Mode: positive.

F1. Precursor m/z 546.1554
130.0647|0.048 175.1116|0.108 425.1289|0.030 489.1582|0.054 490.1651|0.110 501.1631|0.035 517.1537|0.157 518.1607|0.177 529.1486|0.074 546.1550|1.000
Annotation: Mass differences fit CO to 518.1607. Small ions: 130.0647 C9H8N+. No formula scored well. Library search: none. RT = 346 s

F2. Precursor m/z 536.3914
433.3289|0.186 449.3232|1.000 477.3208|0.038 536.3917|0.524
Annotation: Tentative composition C29H55NNaO6+. This scan alone may not settle the call. Confidence 0.76. RT = 350 s.
Peak formulas, by exact mass: 433.3289 C25H46NaO4+ (C4H9NO2 lost) | 449.3232 C25H46NaO5+ (C4H9NO lost) | 536.3917 C29H55NNaO6+ (precursor)

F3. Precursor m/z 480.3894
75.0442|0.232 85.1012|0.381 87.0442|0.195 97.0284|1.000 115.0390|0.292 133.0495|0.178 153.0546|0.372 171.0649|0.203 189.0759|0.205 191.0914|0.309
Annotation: Tentatively sacrotride A, CCCCCCC(C)CCCCCCCCCOCC(O)COC1C(O)C(O)C(O)C1O or a related isomer (C25H50O7, [M+NH4]+). Confidence 0.51. RT = 353 s.
Chance of each structure for C25H50O7 [M+NH4]+: sacrotride A, CCCCCCC(C)CCCCCCCCCOCC(O)COC1C(O)C(O)C(O)C1O: 39% | CC(C)CCCCCCCCCCCCCCOCC(O)COC1C(O)C(O)C(O)C1O: 9% | something else: 52%
Peak formulas, by exact mass: 75.0442 C3H7O2+ | 85.1012 C6H13+ | 87.0442 C4H7O2+ | 97.0284 C5H5O2+ | 115.0390 C5H7O3+ | 133.0495 C5H9O4+ | 153.0546 C8H9O3+ | 171.0649 C8H11O4+ | 189.0759 C8H13O5+ | 191.0914 C8H15O5+

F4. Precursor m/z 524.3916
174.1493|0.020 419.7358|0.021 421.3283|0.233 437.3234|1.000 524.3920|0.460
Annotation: Tentative composition C28H55NNaO6+. This scan alone may not settle the call. Confidence 0.81. RT = 356 s.
Peak formulas, by exact mass: 421.3283 C24H46NaO4+ (C4H9NO2 lost) | 437.3234 C24H46NaO5+ (C4H9NO lost) | 524.3920 C28H55NNaO6+ (precursor)

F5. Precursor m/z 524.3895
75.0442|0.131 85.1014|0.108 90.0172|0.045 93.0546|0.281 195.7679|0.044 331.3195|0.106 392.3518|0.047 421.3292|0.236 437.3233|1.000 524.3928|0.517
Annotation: Tentative composition C28H55NNaO6+. This scan alone may not settle the call. Confidence 0.66. RT = 358 s.
Peak formulas, by exact mass: 75.0442 C3H7O2+ | 85.1014 C6H13+ | 93.0546 C3H9O3+ | 331.3195 C20H43O3+ (C8H12NNaO3 lost) | 392.3518 C25H46NO2+ (C3H9NaO4 lost) | 437.3233 C24H46NaO5+ (C4H9NO lost) | 524.3928 C28H55NNaO6+ (precursor)

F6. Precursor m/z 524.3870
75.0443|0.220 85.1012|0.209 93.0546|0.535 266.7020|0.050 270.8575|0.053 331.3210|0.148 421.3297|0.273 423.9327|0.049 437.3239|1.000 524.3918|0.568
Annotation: Small ions: 93.0546 C3H9O3+, 85.1012 C6H13+, 75.0443 C3H7O2+. No formula scored well. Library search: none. RT = 358 s

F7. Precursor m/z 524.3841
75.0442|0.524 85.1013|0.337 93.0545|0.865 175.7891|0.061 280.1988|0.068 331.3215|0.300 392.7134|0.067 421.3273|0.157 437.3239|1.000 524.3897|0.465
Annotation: Small ions: 93.0545 C3H9O3+, 85.1013 C6H13+, 75.0442 C3H7O2+. No formula scored well. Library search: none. RT = 359 s

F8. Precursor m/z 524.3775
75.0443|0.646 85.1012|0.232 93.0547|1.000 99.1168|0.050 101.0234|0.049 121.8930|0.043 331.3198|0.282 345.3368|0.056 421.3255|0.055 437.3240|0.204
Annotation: Likely formula C26H50O9 ([M+NH4]+, ion C26H54NO9+). Confidence 0.79. RT = 364 s.
Chance of each structure for C26H50O9 [M+NH4]+: CCCCCCCCCCCCCCCCCOCC(O)COC1OC(C(=O)O)C(O)C(O)C1O (in silico): 7% | CC(C)CCCCCCCCCCCCCCOCC(O)COC1OC(C(=O)O)C(O)C(O)C1O (in silico): 4% | something else: 89%
Peak formulas, by exact mass: 75.0443 C3H7O2+ | 85.1012 C6H13+ | 93.0547 C3H9O3+ | 99.1168 C7H15+ | 101.0234 C4H5O3+ | 331.3198 C20H43O3+ (C6H11NO6 lost) | 345.3368 C21H45O3+ (C5H9NO6 lost)

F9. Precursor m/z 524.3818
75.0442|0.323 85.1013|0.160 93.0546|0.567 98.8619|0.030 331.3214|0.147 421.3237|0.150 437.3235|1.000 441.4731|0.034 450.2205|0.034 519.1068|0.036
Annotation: Likely formula C26H50O9 ([M+NH4]+, ion C26H54NO9+). This scan alone may not settle the call. Confidence 0.73. RT = 366 s.
Peak formulas, by exact mass: 75.0442 C3H7O2+ | 85.1013 C6H13+ | 93.0546 C3H9O3+ | 331.3214 C20H43O3+ (C6H11NO6 lost)

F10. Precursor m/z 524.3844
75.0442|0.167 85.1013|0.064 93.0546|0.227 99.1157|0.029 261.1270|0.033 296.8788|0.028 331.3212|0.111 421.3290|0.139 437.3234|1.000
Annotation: Small ions: 93.0546 C3H9O3+, 85.1013 C6H13+, 75.0442 C3H7O2+. No formula scored well. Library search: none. RT = 367 s

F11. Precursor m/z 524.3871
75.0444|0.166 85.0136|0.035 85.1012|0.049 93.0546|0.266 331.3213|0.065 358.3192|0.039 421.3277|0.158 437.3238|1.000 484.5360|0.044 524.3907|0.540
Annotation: Small ions: 93.0546 C3H9O3+, 75.0444 C3H7O2+. No formula scored well. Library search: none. RT = 368 s

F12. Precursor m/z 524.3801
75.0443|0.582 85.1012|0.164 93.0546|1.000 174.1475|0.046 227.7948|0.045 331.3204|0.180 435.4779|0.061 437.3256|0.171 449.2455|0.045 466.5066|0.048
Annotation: Likely formula C26H50O9 ([M+NH4]+, ion C26H54NO9+). Confidence 0.78. RT = 370 s.
Chance of each structure for C26H50O9 [M+NH4]+: CCCCCCCCCCCCCCCCCOCC(O)COC1OC(C(=O)O)C(O)C(O)C1O (in silico): 7% | CC(C)CCCCCCCCCCCCCCOCC(O)COC1OC(C(=O)O)C(O)C(O)C1O (in silico): 4% | something else: 89%
Peak formulas, by exact mass: 75.0443 C3H7O2+ | 85.1012 C6H13+ | 93.0546 C3H9O3+ | 331.3204 C20H43O3+ (C6H11NO6 lost)

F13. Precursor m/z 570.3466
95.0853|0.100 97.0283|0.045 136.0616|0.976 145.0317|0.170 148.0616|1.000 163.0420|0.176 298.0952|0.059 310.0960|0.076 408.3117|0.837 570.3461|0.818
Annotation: Small ions: 148.0616 C6H6N5+, 136.0616 C5H6N5+, 95.0853 C7H11+. No formula scored well. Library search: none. RT = 388 s

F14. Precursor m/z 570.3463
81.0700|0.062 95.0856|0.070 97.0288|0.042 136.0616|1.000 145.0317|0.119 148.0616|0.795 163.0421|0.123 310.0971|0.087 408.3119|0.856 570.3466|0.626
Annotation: Small ions: 148.0616 C6H6N5+, 136.0616 C5H6N5+, 95.0856 C7H11+, 81.0700 C6H9+. No formula scored well. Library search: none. RT = 393 s

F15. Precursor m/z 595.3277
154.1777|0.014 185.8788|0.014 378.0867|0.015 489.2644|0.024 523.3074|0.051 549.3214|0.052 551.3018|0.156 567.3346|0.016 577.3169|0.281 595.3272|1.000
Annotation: Likely formula C36H42N4O4 ([M+H]+, ion C36H43N4O4+). Likely class: Tetrapyrroles and derivatives. Confidence 0.88. RT = 400 s.
Chance of each structure for C36H42N4O4 [M+H]+: CCCC1=C(C)c2cc3[nH]c(c(C)c4nc(c5c6[nH]c(cc1n2)c(CC)c6C(O)=C5)C(CCC(=O)O)C4C)c(C)c3C(C)O: 7% | CCC1=C(C)c2cc3[nH]c(c(C)c4nc(c5c6[nH]c(cc1n2)c(CC)c6C(=O)C5)C(CCC(=O)OC)C4C)c(C)c3C(C)O: 3% | something else: 90%
Peak formulas, by exact mass: 489.2644 C32H33N4O+ (C4H10O3 lost) | 523.3074 C33H39N4O2+ (C3H4O2 lost) | 549.3214 C35H41N4O2+ (CH2O2 lost) | 551.3018 C34H39N4O3+ (C2H4O lost) | 567.3346 C35H43N4O3+ (CO lost) | 577.3169 C36H41N4O3+ (H2O lost) | 595.3272 C36H43N4O4+ (precursor)

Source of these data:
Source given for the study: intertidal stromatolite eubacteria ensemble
MS platform: Q Exactive
Study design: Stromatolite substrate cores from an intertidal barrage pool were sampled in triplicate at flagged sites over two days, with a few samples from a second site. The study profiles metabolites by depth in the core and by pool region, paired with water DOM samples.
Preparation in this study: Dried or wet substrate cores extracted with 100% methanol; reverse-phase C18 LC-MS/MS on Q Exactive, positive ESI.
Setting: Lower of pool
Time: day 2
Material: stromatolite substrate core
Extract: methanol (100%)
Core depth: bottom
Method: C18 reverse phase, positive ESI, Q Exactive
Study: South African (Nov 2018) and San Diego (Jan 2019) stromatolites tissue/substrate only ESI+
Repository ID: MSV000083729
